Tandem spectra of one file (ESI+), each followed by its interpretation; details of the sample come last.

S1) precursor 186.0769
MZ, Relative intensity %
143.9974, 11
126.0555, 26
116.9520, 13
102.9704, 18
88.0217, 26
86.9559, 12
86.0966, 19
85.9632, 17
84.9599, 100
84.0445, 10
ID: Ion formula probably C8H12NO4+. This scan alone may not settle the call. Some main peaks are unassigned, so the spectrum may be mixed. It comes off at 0.7 min.

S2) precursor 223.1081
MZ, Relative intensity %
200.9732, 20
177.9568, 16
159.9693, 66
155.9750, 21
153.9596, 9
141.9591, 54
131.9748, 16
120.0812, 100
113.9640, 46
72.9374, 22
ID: [M+H]+ of C11H14N2O3; probably Glycyl-phenylalanine, NCC(=O)NC(Cc1ccccc1)C(=O)O or a near isomer. Some main peaks are unassigned, so the spectrum may be mixed. It comes off at 0.7 min.

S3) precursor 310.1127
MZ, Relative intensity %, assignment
274.0924, 55, C11H16NO7+
197.0453, 50, C9H9O5+
188.0750, 41, 
177.1025, 50, 
167.0342, 55, C8H7O4+
122.0716, 37, 
121.0288, 82, C7H5O2+
120.0812, 100, C8H10N+
72.0812, 37, C4H10N+
70.0655, 48, C4H8N+
ID: Tentatively N-acetylneuraminate, CC(=O)NC1C(O)CC(O)(C(=O)O)OC1C(O)C(O)CO or a related isomer (C11H19NO9, [M+H]+). It comes off at 0.6 min.
Ranked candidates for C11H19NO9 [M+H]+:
- N-acetylneuraminate, CC(=O)NC1C(O)CC(O)(C(=O)O)OC1C(O)C(O)CO 0.33
- Aceneuramic acid, CC(=O)NC(C(O)CC(=O)C(=O)O)C(O)C(O)C(O)CO 0.15
- CC(=O)NC1C(C(=O)O)OC(C(O)C(O)CO)C(O)C1O 0.05
- CC(=O)NC1C(O)CC2(OC1C(O)C(O)CO)OC2(O)O 0.05
- CC(=O)NC(C(O)C(O)CO)C1OC(O)(C(=O)O)CC1O 0.05
- other 0.37

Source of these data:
Sample origin: Mus musculus
Instrument: Q Exactive
Material: feces
Data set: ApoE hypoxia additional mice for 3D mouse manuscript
